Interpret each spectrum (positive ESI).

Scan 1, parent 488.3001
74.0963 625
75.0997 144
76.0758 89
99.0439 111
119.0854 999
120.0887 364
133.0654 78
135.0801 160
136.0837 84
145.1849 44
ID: Fragments with one fitting formula: 135.0801 C9H11O+, 119.0854 C9H11+, 99.0439 C5H7O2+, 76.0758 C3H10NO+, 74.0963 C4H12N+. tR 12.2 min.

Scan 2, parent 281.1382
57.0333 282 C3H5O+
61.0281 284 C2H5O2+
69.0331 554 C4H5O+
70.0365 251
83.0487 227 C5H7O+
85.0280 272 C4H5O2+
107.0849 694 C8H11+
108.0883 880
135.0798 782 C9H11O+
136.0832 999
ID: Ion formula C15H21O5+; adduct and structure open. A better scan would help confirm this. tR 12.1 min.
Structure candidates for C15H22O6 [M+H-H2O]+, most likely first: 0.24 Cc1ccc(C2OC(CO)C(O)C(C(O)CO)O2)cc1C | 0.08 Cc1ccc(C2OCC(O)C(C(O)C(O)CO)O2)cc1C | 0.06 Cc1ccc(C2OCC(O)C(C(O)C(O)CO)O2)c(C)c1 | 0.62 not listed

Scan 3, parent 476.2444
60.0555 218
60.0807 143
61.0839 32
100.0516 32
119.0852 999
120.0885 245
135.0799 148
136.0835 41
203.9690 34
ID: Reads as siloxane background ion. A better scan would help confirm this. tR 12.1 min.

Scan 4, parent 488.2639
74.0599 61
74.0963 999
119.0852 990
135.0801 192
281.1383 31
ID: Formula candidates: C27H38NO7+, score 0.90. Under C27H38NO7+: peaks explained: 135.0801 C9H11O+, 119.0852 C9H11+. tR 12.2 min.

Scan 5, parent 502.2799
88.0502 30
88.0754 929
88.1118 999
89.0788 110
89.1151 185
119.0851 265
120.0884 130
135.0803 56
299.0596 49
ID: Fragments with one fitting formula: 135.0803 C9H11O+, 119.0851 C9H11+, 88.1118 C5H14N+, 88.0754 C4H10NO+. tR 12.2 min.

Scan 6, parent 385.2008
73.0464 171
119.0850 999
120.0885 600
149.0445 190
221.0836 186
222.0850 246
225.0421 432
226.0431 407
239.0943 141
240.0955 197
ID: Fragments with one fitting formula: 119.0850 C9H11+. tR 12.2 min.

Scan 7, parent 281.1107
57.0334 200 C3H5O+
61.0283 193 C2H5O2+
69.0334 482 C4H5O+
83.0490 187 C5H7O+
85.0282 217 C4H5O2+
91.0388 75 C3H7O3+
107.0853 816 C8H11+
111.0439 135 C6H7O2+
119.0853 92 C9H11+
135.0801 999 C9H11O+
ID: C13H17N2O5+; most likely C13H16N2O5 as [M+H]+. No structure assigned. tR 12.1 min.

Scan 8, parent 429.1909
73.0464 76
91.0569 60
98.9836 169
99.0434 56 C5H7O2+
119.0848 181 C9H11+
133.0642 999 C9H9O+
149.0441 56 C5H9O5+
185.1172 41 C10H17O3+
204.1311 53
359.0282 98
ID: Best ion formula, uncertain: C24H29O7+. Another ion of the same compound would help confirm this. tR 12.1 min.

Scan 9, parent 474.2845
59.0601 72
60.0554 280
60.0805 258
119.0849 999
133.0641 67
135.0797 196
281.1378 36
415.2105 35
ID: Fragments with one fitting formula: 135.0797 C9H11O+, 119.0849 C9H11+, 60.0805 C3H10N+, 59.0601 C2H7N2+. tR 12.2 min.

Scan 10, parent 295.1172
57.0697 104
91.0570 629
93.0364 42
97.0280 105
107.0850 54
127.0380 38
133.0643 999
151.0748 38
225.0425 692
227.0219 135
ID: Reads as siloxane background ion. tR 12.1 min.

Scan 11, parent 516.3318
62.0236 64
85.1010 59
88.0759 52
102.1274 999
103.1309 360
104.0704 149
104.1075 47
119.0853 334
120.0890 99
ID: Fragments with one fitting formula: 119.0853 C9H11+, 104.0704 C4H10NO2+, 102.1274 C6H16N+, 88.0759 C4H10NO+, 85.1010 C6H13+. tR 12.0 min.

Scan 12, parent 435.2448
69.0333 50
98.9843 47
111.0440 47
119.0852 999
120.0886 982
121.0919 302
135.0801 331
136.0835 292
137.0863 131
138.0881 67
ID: Fragments with one fitting formula: 135.0801 C9H11O+, 119.0852 C9H11+, 69.0333 C4H5O+. Formula candidates: C18H35N4O8+, score 0.08. tR 12.1 min.

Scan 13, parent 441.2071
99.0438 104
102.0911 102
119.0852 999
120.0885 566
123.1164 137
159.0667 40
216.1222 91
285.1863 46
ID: Fragments with one fitting formula: 123.1164 C9H15+, 119.0852 C9H11+, 102.0911 C5H12NO+, 99.0438 C5H7O2+. tR 12.1 min.

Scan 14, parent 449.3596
119.0850 110 C9H11+
133.0642 363 C9H9O+
134.0676 233
153.0461 42
280.1248 36
297.1319 49
298.1358 69
337.0227 33
337.2339 45 C18H34NaO4+
449.3594 999 C26H50NaO4+ precursor
ID: Best ion formula, uncertain: C26H50NaO4+. tR 12.2 min.
Structure candidates for C26H50O4 [M+Na]+, most likely first: 0.13 Dioctyl sebacate, CCCCCCCCOC(=O)CCCCCCCCC(=O)OCCCCCCCC | 0.04 bis (2ethylhexyl) sebacate, CCCCC(CC)COC(=O)CCCCCCCCC(=O)OCC(CC)CCCC | 0.03 bis(6-methylheptyl) 2,3-di(propan-2-yl)butanedioate, CC(C)CCCCCOC(=O)C(C(C)C)C(C(=O)OCCCCCC(C)C)C(C)C | 0.03 bis(6-methylheptyl) decanedioate, CC(C)CCCCCOC(=O)CCCCCCCCC(=O)OCCCCCC(C)C | 0.77 not listed

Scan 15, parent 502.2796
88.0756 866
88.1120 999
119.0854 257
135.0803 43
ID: Formula candidates: C28H40NO7+, score 0.90. Under C28H40NO7+: peaks explained: 135.0803 C9H11O+, 119.0854 C9H11+, 88.1120 C5H14N+, 88.0756 C4H10NO+. tR 12.2 min.

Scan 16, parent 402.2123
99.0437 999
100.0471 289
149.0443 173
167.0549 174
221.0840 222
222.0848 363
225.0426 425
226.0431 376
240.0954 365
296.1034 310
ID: Reads as siloxane background ion. A better scan would help confirm this. tR 12.0 min.

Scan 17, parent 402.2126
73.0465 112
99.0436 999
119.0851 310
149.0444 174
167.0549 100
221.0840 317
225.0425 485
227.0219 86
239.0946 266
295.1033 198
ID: Reads as siloxane background ion. tR 12.2 min.

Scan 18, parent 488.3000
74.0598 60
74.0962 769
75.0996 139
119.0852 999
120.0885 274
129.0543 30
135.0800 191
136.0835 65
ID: Fragments with one fitting formula: 135.0800 C9H11O+, 119.0852 C9H11+, 74.0962 C4H12N+, 74.0598 C3H8NO+. tR 12.1 min.

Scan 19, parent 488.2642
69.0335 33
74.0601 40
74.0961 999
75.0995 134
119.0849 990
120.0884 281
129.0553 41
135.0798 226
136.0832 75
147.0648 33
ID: Fragments with one fitting formula: 135.0798 C9H11O+, 119.0849 C9H11+, 74.0961 C4H12N+. tR 12.2 min.

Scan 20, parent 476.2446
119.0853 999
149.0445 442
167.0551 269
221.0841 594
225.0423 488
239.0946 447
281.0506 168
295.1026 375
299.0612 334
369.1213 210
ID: Fragments with one fitting formula: 119.0853 C9H11+. tR 12.1 min.

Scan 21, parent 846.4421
107.0849 37
119.0849 999 C9H11+
135.0798 261 C9H11O+
281.1376 84 C15H21O5+
415.2110 274 C24H31O6+
ID: Best ion formula, uncertain: C48H64NO12+. Another ion of the same compound would help confirm this. tR 12.0 min.

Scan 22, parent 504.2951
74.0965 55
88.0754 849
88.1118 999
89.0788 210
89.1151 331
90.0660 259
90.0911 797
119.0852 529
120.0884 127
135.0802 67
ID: Fragments with one fitting formula: 135.0802 C9H11O+, 119.0852 C9H11+, 90.0911 C4H12NO+, 88.1118 C5H14N+, 88.0754 C4H10NO+, 74.0965 C4H12N+. tR 12.1 min.

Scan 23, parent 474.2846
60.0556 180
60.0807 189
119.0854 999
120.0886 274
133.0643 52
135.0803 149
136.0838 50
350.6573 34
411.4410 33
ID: Fragments with one fitting formula: 135.0803 C9H11O+, 119.0854 C9H11+, 60.0807 C3H10N+. tR 12.2 min.

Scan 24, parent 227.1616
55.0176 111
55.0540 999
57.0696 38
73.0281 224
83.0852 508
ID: Formula candidates: C11H24NaO3+, score 0.18. tR 12.1 min.

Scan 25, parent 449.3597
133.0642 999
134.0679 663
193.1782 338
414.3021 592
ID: Ion formula C26H50NaO4+; adduct and structure open. Another ion of the same compound would help confirm this. Some main peaks are unassigned, so the spectrum may be mixed. tR 12.0 min.

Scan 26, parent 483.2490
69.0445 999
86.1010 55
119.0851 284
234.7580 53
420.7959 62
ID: Fragments with one fitting formula: 119.0851 C9H11+, 69.0445 C3H5N2+. Formula candidates: C27H35N2O6+, score 0.34. tR 12.1 min.

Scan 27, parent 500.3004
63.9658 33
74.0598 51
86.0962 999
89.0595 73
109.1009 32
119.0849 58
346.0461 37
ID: Formula candidates: C29H42NO6+, score 0.85. Under C29H42NO6+: main product ions: 119.0849 C9H11+, 86.0962 C5H12N+, 74.0598 C3H8NO+. tR 12.1 min.

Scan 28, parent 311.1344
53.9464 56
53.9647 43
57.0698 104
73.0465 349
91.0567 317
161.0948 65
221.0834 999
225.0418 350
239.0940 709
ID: Reads as siloxane background ion. tR 12.0 min.

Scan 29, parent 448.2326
119.0848 330 C9H11+
133.0642 999 C9H9O+
134.0676 534
151.0747 72 C9H11O2+
279.1215 76 C15H19O5+
297.1346 95
298.1357 192
337.0248 71
337.2339 173
393.0877 85
ID: C24H34NO7+; most likely C24H30O7 as [M+NH4]+. No structure assigned. A better scan would help confirm this. tR 12.1 min.

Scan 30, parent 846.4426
119.0850 999 C9H11+
120.0884 352
135.0800 260 C9H11O+
136.0838 66
281.1364 54
293.2483 47
415.2141 84
416.2161 155
417.2165 86
580.6223 46
ID: Best ion formula, uncertain: C48H64NO12+. Another ion of the same compound would help confirm this. tR 12.0 min.

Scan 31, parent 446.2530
119.0853 999 C9H11+
120.0886 498
129.0541 65 C6H9O3+
133.0645 983 C9H9O+
135.0802 250 C9H11O+
136.0835 132
147.0645 62 C6H11O4+
149.0231 310 C8H5O3+
149.0591 104 C9H9O2+
361.0256 85
ID: Best ion formula, uncertain: C25H36NO6+. tR 12.1 min.
Structure candidates for C25H32O6 [M+NH4]+, most likely first: 0.06 Cc1ccc(C2OC(C(O)CO)C3OC(c4ccc(C)c(C)c4)OC(C)C3O2)cc1C | 0.06 Cc1ccc(C2OC3COC(c4ccc(C(C)C)cc4)OC3C(C(O)CO)O2)cc1C | 0.04 Cc1ccc(C2OCC3OC(c4ccc(C(C)C)cc4)OC(C(O)CO)C3O2)cc1C | 0.84 not listed

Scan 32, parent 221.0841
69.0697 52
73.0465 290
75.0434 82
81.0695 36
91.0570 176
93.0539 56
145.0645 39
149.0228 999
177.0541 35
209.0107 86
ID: Fragments with one fitting formula: 93.0539 C3H9O3+, 75.0434 C3H7O2+, 69.0697 C5H9+. tR 12.1 min.

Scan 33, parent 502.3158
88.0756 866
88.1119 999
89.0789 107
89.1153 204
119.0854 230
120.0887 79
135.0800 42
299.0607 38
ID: Fragments with one fitting formula: 119.0854 C9H11+, 88.1119 C5H14N+, 88.0756 C4H10NO+. tR 12.2 min.

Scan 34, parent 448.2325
69.0333 32
119.0851 77 C9H11+
129.0542 42 C6H9O3+
133.0644 999 C9H9O+
135.0799 40 C9H11O+
151.0749 62 C9H11O2+
279.1223 111 C15H19O5+
297.1330 193 C15H21O6+
ID: C24H34NO7+; most likely C24H30O7 as [M+NH4]+. No structure assigned. tR 12.1 min.

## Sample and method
Species: Homo sapiens
Instrument: Orbitrap Eclipse
Sample: material: plasma (NIST SRM 1950 reference material)
Project: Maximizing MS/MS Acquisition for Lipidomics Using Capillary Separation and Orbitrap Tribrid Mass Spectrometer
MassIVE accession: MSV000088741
